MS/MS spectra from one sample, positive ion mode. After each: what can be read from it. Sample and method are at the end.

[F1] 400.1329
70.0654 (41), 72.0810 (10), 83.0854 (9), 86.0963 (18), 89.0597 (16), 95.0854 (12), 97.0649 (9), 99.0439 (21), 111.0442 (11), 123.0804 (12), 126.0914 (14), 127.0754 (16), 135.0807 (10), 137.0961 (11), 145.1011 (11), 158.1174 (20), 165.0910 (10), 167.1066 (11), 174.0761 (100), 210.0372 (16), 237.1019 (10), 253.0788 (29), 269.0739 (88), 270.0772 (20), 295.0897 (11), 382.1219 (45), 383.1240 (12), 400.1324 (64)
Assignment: Mass differences fit H2O to 382.1219. Small ions: 174.0761 C7H12NO4+, 165.0910 C10H13O2+, 158.1174 C8H16NO2+, 145.1011 C11H13+, 137.0961 C9H13O+, 135.0807 C9H11O+, 127.0754 C7H11O2+, 126.0914 C7H12NO+, 123.0804 C8H11O+, 111.0442 C6H7O2+, 99.0439 C5H7O2+, 97.0649 C6H9O+, 95.0854 C7H11+, 89.0597 C4H9O2+, 86.0963 C5H12N+, 83.0854 C6H11+, 72.0810 C4H10N+, 70.0654 C4H8N+. Possible markers: 89.0597 (polyethylene glycol unit), 86.0963 (leucine or isoleucine immonium), 70.0654 (proline immonium). Formula candidates: C20H22N3O4S+ (92% of fragment height). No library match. Retention 3.0 min.

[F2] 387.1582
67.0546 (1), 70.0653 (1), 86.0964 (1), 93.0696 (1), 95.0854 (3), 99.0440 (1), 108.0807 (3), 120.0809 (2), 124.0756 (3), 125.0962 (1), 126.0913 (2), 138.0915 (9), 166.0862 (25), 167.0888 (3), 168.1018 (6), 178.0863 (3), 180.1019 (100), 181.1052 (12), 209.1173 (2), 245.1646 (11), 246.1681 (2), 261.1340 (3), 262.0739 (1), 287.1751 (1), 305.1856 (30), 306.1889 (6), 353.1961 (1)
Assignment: Small ions: 138.0915 C8H12NO+. Formula candidates: C17H27N2O6S+ (86% of fragment height). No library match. Retention 3.1 min.

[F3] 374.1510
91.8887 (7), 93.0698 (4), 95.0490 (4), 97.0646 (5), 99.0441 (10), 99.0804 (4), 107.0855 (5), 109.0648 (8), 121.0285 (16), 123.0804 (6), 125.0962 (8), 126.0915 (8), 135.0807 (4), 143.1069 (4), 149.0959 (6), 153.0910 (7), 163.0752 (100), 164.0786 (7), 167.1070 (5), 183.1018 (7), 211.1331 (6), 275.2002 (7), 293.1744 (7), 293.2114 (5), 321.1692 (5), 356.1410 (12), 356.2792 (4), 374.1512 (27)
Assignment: Tentative composition C21H25ClNO3+. Retention 3.2 min.
Structure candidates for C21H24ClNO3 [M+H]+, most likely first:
O=C(CCCN1CCC(O)(c2ccc(Cl)cc2)CC1)c1ccc(O)cc1: 0.38
not listed: 0.62
Peaks:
m/z 93.0698 C7H9+
m/z 95.0490 C6H7O+
m/z 97.0646 C6H9O+
m/z 99.0441 C5H7O2+
m/z 99.0804 C6H11O+
m/z 107.0855 C8H11+
m/z 109.0648 C7H9O+
m/z 121.0285 C7H5O2+
m/z 123.0804 C8H11O+
m/z 125.0962 C8H13O+
m/z 126.0915 C7H12NO+
m/z 135.0807 C9H11O+
m/z 143.1069 C8H15O2+
m/z 149.0959 C10H13O+
m/z 153.0910 C9H13O2+
m/z 163.0752 C10H11O2+
m/z 167.1070 C10H15O2+
m/z 183.1018 C10H15O3+
m/z 211.1331 C12H19O3+
m/z 356.1410 C21H23ClNO2+ loss of H2O
m/z 374.1512 C21H25ClNO3+ precursor

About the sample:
Organism or sample type: Homo sapiens
Acquired on: Q Exactive
Study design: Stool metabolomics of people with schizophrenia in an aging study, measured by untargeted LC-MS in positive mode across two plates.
Material: stool
Clinical group: schizophrenia
Method: positive mode, Q Exactive
Data set: Schizophrenia and aging study
